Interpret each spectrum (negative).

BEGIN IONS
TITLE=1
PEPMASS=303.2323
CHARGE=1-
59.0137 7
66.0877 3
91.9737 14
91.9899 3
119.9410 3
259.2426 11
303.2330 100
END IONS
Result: Ion formula C20H31O2-; adduct and structure open. tR 4.1 min. CE 27.5.
Peak formulas, by exact mass: 59.0137 = C2H3O2-; 259.2426 = C19H31- (loss of CO2); 303.2330 = precursor

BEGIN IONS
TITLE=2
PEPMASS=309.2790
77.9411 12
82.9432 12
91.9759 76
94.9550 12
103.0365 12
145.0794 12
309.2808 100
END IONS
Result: Tentative composition C20H37O2-. tR 4.1 min. CE 27.5.

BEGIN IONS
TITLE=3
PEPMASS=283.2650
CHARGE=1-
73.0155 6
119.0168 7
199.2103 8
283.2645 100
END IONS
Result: Tentative composition C18H35O2-. Possibly formed in the source. tR 4.3 min. CE 27.5.

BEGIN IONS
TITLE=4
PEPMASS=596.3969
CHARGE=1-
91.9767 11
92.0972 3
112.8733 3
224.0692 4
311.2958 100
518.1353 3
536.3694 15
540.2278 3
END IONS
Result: Tentatively the lipid LPC 20:0 (C28H58NO7P, [M+HCOO]-). tR 4.6 min. CE 27.5.
Peak formulas, by exact mass: 311.2958 = C20H39O2-; 536.3694 = C27H55NO7P- (loss of C2H4O2)

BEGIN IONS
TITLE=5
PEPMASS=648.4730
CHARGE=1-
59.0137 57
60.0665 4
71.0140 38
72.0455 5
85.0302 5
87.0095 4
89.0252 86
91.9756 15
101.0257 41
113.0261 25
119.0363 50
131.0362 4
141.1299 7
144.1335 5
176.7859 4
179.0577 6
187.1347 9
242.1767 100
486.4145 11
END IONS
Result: Fragments with one fitting formula: 141.1299 C9H17O-, 113.0261 C5H5O3-, 72.0455 C3H6NO-, 71.0140 C3H3O2-, 59.0137 C2H3O2-. Tentative formulas, best first: C34H66NO10- (93% of fragment height); C40H62N3O4- (88% of fragment height). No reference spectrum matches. tR 4.6 min. CE 27.5.

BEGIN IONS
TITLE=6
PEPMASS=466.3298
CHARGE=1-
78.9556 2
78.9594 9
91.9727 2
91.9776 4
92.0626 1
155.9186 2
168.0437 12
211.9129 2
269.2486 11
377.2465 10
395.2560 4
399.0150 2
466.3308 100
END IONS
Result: Likely formula C23H50NO6P ([M-H]-, ion C23H49NO6P-). tR 3.7 min. CE 27.5.
Peak formulas, by exact mass: 78.9594 = O3P-; 168.0437 = C4H11NO4P-; 269.2486 = C17H33O2-; 377.2465 = C19H38O5P- (loss of C4H11NO); 395.2560 = C19H40O6P- (loss of C4H9N); 466.3308 = precursor

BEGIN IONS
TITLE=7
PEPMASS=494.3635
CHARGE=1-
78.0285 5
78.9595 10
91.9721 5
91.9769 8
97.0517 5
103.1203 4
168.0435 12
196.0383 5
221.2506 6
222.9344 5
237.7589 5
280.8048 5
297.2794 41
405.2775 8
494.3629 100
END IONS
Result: Tentative composition C25H53NO6P-. tR 4.5 min. CE 27.5.
Peak formulas, by exact mass: 78.9595 = O3P-; 168.0435 = C4H11NO4P-; 196.0383 = C5H11NO5P-; 297.2794 = C19H37O2-; 405.2775 = C21H42O5P- (loss of C4H11NO); 494.3629 = precursor
Possible structures for C25H54NO6P [M-H]- (probability): CCCCCCCCCCCCCCCCCCOCC(O)COP(=O)(O)OCCN(C)C 16%; not listed 84%

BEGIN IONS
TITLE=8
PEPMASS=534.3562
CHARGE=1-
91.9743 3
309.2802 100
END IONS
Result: Likely formula C27H54NO7P ([M-H]-, ion C27H53NO7P-). tR 3.9 min. CE 27.5.
Peak formulas, by exact mass: 309.2802 = C20H37O2-
Possible structures for C27H54NO7P [M-H]- (probability): CCCCCCCCC=CCCCCCCCCCC(=O)OCC(O)COP(=O)(O)OCCN(C)C (in silico) 13%; CC(=CC(=O)OCC(O)COP(=O)(O)OCCN(C)C)CCCC(C)CCCC(C)CCCC(C)C (in silico) 4%; not listed 83%

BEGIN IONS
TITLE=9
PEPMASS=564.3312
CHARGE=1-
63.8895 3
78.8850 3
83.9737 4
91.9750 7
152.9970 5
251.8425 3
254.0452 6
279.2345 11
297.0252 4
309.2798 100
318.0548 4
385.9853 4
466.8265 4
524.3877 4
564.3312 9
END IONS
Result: Tentative formulas, best first: C27H51NO9P- (60% of fragment height). The first would be C27H52NO9P as [M-H]-. Under C27H51NO9P-: main product ions: 309.2798 C20H37O2-, 279.2345 C18H31O2-, 152.9970 C3H6O5P-. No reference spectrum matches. tR 4.1 min. CE 27.5.

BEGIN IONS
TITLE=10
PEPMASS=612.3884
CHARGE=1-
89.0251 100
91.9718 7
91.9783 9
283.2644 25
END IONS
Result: Tentative composition C29H59NO10P-. Another ion of the same compound would help confirm this. tR 3.9 min. CE 27.5.
Peak formulas, by exact mass: 89.0251 = C3H5O3-; 283.2644 = C18H35O2-

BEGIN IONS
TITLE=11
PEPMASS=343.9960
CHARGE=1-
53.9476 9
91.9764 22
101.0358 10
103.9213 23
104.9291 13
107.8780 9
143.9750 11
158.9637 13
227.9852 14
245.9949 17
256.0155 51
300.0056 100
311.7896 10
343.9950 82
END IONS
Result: Precursor loses CO2 to 300.0056. Tentative formulas, best first: C7H11N3O9PS- (69% of fragment height). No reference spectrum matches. tR 4.3 min. CE 27.5.

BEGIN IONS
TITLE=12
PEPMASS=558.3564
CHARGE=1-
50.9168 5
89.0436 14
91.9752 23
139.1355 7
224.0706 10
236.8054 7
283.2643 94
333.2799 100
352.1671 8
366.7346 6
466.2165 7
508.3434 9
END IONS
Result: Tentative composition C29H53NO7P-. Another ion of the same compound would help confirm this. The spectrum may be mixed. tR 3.9 min. CE 27.5.
Peak formulas, by exact mass: 283.2643 = C18H35O2-; 333.2799 = C22H37O2-; 508.3434 = C25H51NO7P- (loss of C4H2)

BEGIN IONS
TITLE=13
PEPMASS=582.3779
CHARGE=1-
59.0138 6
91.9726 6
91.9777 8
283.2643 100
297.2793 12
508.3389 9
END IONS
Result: Likely the lipid LPC 18:0 (C26H54NO7P, [M+CH3COO]-). tR 3.9 min. CE 27.5.
Peak formulas, by exact mass: 59.0138 = C2H3O2-; 283.2643 = C18H35O2-; 297.2793 = C19H37O2-; 508.3389 = C25H51NO7P- (loss of C3H6O2)

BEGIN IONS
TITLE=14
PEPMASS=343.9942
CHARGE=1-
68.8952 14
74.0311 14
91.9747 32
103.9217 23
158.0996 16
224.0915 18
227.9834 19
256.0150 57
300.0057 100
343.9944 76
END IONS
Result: Precursor loses CO2 to 300.0057. Formula: undetermined. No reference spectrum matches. tR 3.9 min. CE 27.5.

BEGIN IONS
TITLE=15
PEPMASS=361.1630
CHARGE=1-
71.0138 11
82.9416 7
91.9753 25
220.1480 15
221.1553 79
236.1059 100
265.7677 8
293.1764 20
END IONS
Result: Tentative composition C18H26NaO6-. Another ion of the same compound would help confirm this. tR 3.9 min. CE 27.5.
Peak formulas, by exact mass: 71.0138 = C3H3O2-; 221.1553 = C14H21O2-

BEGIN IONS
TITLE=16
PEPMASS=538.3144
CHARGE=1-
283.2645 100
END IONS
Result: Tentative composition C25H49NO9P-. A better scan would help confirm this. tR 3.9 min. CE 27.5.
Peak formulas, by exact mass: 283.2645 = C18H35O2-
Possible structures for C25H50NO9P [M-H]- (probability): CCCCCCCCCCCCCCCCCC(=O)OCC(COP(=O)(O)OCC(N)C(=O)O)OC 7%; CCCCCCCCCCCCCCCCCC(=O)OCC(O)COP(=O)(O)OCC(N)C(=O)OC 5%; not listed 88%

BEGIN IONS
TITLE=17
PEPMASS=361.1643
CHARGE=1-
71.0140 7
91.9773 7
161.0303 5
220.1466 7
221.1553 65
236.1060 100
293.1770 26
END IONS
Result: Tentative composition C18H26NaO6-. Another ion of the same compound would help confirm this. tR 4.7 min. CE 27.5.
Peak formulas, by exact mass: 71.0140 = C3H3O2-; 221.1553 = C14H21O2-

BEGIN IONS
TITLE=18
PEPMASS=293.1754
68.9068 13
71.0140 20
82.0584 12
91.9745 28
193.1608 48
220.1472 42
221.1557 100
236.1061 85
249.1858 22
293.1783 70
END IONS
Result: Likely CC(C)(C)C1=CC(O)(CCC(=O)O)C=C(C(C)(C)C)C1=O or a close isomer (C17H26O4, [M-H]-). tR 3.9 min. CE 27.5.
Peak formulas, by exact mass: 71.0140 = C3H3O2-; 193.1608 = C13H21O-; 221.1557 = C14H21O2- (loss of C3H4O2); 249.1858 = C16H25O2- (loss of CO2); 293.1783 = precursor
Possible structures for C17H26O4 [M-H]- (probability): CC(C)(C)C1=CC(O)(CCC(=O)O)C=C(C(C)(C)C)C1=O 43%; not listed 57%

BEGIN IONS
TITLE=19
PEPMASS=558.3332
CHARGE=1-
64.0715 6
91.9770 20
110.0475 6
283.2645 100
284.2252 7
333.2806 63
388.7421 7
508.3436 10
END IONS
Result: Likely the lipid LPC 18:0 (C26H54NO7P, [M+Cl]-). A better scan would help confirm this. tR 3.9 min. CE 27.5.
Peak formulas, by exact mass: 110.0475 = C2H8NO4-; 283.2645 = C18H35O2-; 284.2252 = C16H30NO3-

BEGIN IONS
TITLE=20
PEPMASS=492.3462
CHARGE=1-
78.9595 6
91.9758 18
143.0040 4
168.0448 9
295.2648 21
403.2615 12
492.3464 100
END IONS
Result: Tentative composition C25H51NO6P-. tR 3.8 min. CE 27.5.
Peak formulas, by exact mass: 78.9595 = O3P-; 295.2648 = C19H35O2-; 403.2615 = C21H40O5P- (loss of C4H11NO); 492.3464 = precursor
Possible structures for C25H52NO6P [M-H]- (probability): CCCCCCCCC=CCCCCCCCCOCC(O)COP(=O)(O)OCCN(C)C 26%; not listed 74%

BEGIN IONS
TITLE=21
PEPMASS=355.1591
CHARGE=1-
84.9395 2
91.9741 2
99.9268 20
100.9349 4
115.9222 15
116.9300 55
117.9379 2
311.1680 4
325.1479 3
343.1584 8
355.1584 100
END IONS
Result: Likely iron adduct ion: FeC17H31O4-. tR 4.8 min. CE 27.5.

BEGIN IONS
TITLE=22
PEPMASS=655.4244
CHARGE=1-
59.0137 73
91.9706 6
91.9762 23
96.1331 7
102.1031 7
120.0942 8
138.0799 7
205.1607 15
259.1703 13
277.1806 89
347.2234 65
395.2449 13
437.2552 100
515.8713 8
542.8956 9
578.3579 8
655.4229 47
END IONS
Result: [M-H]- of C39H60O8; a weak lead is CC(C)(C)c1cc(CCC(=O)OCC(CO)(CO)COC(=O)CCc2cc(C(C)(C)C)c(O)c(C(C)(C)C)c2)cc(C(C)(C)C)c1O or something close to it. tR 4.7 min. CE 27.5.
Peak formulas, by exact mass: 59.0137 = C2H3O2-; 205.1607 = C14H21O-; 259.1703 = C17H23O2-; 277.1806 = C17H25O3-; 347.2234 = C21H31O4-; 395.2449 = C22H35O6-; 437.2552 = C24H37O7-; 655.4229 = precursor
Possible structures for C39H60O8 [M-H]- (probability): CC(C)(C)c1cc(CCC(=O)OCC(CO)(CO)COC(=O)CCc2cc(C(C)(C)C)c(O)c(C(C)(C)C)c2)cc(C(C)(C)C)c1O 42%; not listed 58%

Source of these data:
Organism: Mus musculus
Mass spectrometer: Thermo Q Exactive Orbitrap
Material: blood plasma
Treatment: vehicle
Medium: linoleic acid-enriched diet
This injection: chromatography: Reversed phase; Thermo Acclaim C30 (150 x 2.1mm,3um); sample source: Plasma; diet: LA
Dataset: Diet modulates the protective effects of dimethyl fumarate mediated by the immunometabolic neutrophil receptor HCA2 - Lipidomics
